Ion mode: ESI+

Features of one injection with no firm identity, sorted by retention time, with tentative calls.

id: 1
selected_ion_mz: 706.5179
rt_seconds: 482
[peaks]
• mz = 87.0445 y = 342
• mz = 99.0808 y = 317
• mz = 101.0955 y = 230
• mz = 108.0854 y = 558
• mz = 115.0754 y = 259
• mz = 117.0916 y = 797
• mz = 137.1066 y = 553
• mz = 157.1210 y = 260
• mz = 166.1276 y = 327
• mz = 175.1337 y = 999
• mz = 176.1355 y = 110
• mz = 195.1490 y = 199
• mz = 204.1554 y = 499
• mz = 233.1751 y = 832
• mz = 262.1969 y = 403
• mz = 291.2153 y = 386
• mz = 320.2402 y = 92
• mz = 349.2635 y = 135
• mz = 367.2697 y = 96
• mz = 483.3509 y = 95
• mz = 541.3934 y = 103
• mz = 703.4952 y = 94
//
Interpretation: Fragments with one fitting formula: 117.0916 C6H13O2+, 115.0754 C6H11O2+, 99.0808 C6H11O+, 87.0445 C4H7O2+.

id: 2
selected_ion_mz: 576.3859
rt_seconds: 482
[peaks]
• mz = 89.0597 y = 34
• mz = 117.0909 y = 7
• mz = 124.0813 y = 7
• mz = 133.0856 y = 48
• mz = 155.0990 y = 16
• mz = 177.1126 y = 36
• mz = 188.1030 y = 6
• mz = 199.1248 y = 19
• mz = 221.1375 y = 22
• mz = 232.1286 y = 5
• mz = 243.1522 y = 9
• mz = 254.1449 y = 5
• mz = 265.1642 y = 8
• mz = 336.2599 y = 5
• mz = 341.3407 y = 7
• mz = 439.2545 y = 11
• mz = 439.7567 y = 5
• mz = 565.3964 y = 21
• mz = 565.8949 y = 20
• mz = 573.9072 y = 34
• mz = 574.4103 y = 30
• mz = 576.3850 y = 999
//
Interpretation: Fragments with one fitting formula: 117.0909 C6H13O2+, 89.0597 C4H9O2+.

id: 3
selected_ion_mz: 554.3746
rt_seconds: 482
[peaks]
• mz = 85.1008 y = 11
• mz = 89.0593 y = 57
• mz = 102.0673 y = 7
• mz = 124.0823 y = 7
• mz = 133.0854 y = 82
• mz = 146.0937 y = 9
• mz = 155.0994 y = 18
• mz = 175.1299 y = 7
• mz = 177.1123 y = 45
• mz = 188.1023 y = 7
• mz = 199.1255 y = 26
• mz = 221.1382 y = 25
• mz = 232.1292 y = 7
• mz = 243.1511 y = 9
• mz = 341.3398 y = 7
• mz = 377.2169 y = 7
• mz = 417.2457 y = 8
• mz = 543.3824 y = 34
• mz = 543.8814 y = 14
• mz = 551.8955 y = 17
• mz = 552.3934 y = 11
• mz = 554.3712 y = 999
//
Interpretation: Fragments with one fitting formula: 89.0593 C4H9O2+, 85.1008 C6H13+.

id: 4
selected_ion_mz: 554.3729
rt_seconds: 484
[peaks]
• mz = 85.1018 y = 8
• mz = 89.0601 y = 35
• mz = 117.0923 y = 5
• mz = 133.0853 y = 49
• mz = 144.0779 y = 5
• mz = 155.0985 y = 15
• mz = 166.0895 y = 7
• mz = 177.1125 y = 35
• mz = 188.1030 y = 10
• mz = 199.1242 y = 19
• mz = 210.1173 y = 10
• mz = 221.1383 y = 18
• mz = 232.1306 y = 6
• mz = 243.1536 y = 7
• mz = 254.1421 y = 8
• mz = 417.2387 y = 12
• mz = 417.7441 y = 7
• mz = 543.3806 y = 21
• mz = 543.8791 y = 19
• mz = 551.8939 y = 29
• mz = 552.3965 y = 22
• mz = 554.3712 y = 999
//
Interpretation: Fragments with one fitting formula: 89.0601 C4H9O2+, 85.1018 C6H13+.

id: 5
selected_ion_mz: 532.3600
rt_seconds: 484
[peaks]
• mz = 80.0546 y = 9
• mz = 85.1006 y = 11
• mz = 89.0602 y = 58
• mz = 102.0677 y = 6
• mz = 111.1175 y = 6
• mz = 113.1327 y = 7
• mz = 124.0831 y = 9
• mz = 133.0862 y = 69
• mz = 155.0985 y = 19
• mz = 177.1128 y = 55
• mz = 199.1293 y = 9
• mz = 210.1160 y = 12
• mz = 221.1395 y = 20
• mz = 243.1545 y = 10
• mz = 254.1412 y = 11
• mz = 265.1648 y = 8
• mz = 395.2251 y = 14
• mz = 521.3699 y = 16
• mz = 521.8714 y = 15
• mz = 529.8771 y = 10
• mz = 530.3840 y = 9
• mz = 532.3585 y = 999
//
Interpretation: Fragments with one fitting formula: 133.0862 C6H13O3+, 113.1327 C8H17+, 111.1175 C8H15+, 89.0602 C4H9O2+, 85.1006 C6H13+.

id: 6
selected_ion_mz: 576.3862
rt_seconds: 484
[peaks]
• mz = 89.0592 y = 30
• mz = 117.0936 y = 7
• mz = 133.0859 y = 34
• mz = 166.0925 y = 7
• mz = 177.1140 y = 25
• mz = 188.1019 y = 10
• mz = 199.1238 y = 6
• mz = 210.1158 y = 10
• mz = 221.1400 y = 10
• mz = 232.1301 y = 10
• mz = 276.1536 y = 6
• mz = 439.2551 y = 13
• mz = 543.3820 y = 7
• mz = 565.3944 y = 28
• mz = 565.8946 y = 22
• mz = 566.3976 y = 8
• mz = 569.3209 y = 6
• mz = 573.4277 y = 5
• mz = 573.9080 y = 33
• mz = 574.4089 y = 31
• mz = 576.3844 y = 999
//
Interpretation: Fragments with one fitting formula: 133.0859 C6H13O3+, 89.0592 C4H9O2+.

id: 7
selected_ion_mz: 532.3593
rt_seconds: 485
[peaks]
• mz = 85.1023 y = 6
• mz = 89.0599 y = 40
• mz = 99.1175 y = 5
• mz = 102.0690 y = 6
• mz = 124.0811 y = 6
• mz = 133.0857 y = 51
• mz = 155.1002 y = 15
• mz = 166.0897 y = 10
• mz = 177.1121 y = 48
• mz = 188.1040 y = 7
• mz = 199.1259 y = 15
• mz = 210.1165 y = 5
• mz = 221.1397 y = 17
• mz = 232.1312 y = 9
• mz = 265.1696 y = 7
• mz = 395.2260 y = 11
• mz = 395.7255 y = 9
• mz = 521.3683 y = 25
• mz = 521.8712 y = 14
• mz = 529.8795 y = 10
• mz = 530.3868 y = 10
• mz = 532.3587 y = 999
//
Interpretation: Fragments with one fitting formula: 99.1175 C7H15+, 89.0599 C4H9O2+.

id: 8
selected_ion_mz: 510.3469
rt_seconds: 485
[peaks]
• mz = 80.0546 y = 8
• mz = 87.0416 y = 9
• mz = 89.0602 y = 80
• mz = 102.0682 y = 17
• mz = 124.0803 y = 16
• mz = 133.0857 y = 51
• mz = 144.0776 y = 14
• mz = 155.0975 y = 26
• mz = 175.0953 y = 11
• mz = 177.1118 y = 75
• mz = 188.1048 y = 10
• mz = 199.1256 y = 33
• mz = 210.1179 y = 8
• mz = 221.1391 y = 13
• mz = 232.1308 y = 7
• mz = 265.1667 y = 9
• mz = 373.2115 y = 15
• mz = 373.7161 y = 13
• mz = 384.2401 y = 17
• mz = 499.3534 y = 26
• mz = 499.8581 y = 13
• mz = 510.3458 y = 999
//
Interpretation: Tentative composition C25H54NO5P2+. A better scan would help confirm this.

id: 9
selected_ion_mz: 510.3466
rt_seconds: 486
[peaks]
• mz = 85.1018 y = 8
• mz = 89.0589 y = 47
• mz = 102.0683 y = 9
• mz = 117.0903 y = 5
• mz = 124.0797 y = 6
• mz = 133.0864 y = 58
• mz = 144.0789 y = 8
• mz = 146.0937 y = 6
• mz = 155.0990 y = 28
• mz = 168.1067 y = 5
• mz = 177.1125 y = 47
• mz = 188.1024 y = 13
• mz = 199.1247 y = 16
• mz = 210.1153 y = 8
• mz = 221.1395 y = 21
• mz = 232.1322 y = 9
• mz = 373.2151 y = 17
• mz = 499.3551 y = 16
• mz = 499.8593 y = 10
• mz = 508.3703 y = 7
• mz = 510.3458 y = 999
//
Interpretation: Tentative composition C25H54NO5P2+. A better scan would help confirm this.

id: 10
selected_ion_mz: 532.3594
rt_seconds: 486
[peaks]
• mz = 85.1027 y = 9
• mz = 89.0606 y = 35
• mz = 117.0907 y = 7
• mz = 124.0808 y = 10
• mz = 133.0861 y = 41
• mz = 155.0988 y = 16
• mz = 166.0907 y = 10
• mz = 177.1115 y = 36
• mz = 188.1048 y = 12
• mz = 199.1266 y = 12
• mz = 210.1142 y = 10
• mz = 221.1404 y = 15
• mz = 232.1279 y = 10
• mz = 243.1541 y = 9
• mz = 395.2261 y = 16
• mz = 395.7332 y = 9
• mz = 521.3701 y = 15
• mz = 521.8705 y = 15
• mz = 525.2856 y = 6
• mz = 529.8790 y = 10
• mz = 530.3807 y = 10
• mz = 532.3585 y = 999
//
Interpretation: Fragments with one fitting formula: 133.0861 C6H13O3+.

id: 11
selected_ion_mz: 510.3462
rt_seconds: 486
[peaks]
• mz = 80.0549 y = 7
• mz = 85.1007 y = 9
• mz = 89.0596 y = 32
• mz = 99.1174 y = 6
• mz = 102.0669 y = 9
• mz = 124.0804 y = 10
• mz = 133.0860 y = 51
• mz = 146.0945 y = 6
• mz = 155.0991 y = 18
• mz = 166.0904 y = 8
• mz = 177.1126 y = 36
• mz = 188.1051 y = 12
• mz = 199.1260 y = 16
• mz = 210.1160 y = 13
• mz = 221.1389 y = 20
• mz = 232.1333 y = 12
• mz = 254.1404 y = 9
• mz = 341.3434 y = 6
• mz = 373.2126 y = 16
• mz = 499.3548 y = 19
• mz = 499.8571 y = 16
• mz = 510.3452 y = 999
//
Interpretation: Tentative composition C25H54NO5P2+. A better scan would help confirm this.

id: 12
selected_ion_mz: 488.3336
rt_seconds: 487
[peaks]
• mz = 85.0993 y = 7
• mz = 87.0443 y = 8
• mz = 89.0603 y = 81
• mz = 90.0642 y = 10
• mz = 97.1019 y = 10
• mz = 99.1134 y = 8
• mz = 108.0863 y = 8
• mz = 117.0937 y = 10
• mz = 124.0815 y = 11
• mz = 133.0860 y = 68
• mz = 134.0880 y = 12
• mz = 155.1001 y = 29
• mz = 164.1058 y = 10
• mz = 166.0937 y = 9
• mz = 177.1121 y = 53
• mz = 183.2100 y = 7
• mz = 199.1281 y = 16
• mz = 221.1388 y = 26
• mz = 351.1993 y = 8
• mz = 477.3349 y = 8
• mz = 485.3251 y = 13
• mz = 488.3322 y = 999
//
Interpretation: Fragments with one fitting formula: 133.0860 C6H13O3+, 97.1019 C7H13+, 89.0603 C4H9O2+, 87.0443 C4H7O2+.

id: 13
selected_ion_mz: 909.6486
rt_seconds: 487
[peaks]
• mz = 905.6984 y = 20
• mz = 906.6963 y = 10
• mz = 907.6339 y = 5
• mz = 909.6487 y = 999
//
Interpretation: Tentative composition C46H94NaO15+. Another ion of the same compound would help confirm this.

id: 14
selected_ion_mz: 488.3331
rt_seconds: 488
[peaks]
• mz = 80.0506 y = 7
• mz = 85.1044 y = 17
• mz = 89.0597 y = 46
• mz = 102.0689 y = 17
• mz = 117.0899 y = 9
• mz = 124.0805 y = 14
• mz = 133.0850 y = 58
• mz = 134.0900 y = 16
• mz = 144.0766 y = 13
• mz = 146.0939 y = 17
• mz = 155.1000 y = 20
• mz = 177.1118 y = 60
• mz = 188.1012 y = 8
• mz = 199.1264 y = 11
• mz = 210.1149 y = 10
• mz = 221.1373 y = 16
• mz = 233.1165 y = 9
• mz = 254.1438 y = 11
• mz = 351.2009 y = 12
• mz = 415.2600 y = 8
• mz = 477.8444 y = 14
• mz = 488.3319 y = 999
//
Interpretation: Fragments with one fitting formula: 144.0766 C5H10N3O2+, 89.0597 C4H9O2+.

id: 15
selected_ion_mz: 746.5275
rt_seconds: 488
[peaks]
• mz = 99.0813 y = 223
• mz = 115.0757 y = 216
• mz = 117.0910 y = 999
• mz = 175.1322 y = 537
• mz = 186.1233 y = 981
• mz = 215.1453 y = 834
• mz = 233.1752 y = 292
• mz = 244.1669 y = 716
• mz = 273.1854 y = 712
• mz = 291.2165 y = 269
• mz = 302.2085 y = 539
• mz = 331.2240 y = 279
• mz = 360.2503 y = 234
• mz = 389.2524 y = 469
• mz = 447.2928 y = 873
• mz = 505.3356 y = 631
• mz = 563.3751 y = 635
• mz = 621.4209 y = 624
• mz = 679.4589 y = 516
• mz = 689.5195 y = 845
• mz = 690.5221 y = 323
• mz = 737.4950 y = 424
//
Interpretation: Fragments with one fitting formula: 117.0910 C6H13O2+, 115.0757 C6H11O2+.

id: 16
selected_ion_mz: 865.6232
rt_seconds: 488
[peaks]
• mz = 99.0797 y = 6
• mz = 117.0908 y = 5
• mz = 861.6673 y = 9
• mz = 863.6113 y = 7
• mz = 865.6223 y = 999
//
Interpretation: Tentative composition C44H90NaO14+. Another ion of the same compound would help confirm this.

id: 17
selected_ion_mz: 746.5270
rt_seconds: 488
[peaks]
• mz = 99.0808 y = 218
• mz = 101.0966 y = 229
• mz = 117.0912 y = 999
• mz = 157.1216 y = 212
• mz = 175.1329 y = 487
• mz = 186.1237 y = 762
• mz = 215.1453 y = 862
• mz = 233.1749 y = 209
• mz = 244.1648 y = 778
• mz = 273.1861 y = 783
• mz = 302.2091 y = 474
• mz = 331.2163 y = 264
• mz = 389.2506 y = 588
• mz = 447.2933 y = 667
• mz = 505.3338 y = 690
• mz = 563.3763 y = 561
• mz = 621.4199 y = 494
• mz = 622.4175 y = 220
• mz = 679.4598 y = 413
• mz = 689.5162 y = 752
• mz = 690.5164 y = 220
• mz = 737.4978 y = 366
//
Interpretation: Fragments with one fitting formula: 117.0912 C6H13O2+, 101.0966 C6H13O+, 99.0808 C6H11O+.

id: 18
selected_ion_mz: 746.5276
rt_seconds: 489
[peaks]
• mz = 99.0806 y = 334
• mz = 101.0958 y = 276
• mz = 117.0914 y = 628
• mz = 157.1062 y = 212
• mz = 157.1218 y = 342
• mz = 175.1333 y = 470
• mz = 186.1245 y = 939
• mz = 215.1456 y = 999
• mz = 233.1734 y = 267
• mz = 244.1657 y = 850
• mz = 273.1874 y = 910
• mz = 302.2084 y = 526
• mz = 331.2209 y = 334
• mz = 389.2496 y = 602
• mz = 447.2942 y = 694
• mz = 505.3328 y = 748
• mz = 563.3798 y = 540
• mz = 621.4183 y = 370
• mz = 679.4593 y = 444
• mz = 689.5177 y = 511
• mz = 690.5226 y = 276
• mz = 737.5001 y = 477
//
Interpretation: Fragments with one fitting formula: 117.0914 C6H13O2+, 99.0806 C6H11O+.

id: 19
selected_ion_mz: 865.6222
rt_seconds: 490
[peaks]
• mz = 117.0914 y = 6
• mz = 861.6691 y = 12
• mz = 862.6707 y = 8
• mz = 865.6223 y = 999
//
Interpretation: Tentative composition C44H90NaO14+. Another ion of the same compound would help confirm this.

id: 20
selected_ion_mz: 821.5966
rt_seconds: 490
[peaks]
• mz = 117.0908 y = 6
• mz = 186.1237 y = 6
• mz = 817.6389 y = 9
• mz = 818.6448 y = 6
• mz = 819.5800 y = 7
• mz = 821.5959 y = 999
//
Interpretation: Tentative composition C42H86NaO13+. Another ion of the same compound would help confirm this.

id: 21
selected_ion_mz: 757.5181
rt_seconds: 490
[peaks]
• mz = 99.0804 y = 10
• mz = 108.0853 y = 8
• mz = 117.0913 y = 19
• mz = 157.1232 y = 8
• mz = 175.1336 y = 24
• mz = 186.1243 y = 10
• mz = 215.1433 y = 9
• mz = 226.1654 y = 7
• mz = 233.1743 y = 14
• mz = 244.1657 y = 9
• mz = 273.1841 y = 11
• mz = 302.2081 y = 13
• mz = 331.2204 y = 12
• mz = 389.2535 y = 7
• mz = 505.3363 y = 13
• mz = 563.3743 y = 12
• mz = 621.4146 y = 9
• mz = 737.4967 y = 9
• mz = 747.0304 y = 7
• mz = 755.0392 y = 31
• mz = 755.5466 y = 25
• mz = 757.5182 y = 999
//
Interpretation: Fragments with one fitting formula: 157.1232 C9H17O2+, 117.0913 C6H13O2+, 99.0804 C6H11O+.

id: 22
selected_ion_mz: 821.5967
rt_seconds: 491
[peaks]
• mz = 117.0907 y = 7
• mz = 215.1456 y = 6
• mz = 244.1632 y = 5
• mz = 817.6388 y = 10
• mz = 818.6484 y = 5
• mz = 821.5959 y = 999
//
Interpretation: Tentative composition C42H86NaO13+. Another ion of the same compound would help confirm this.
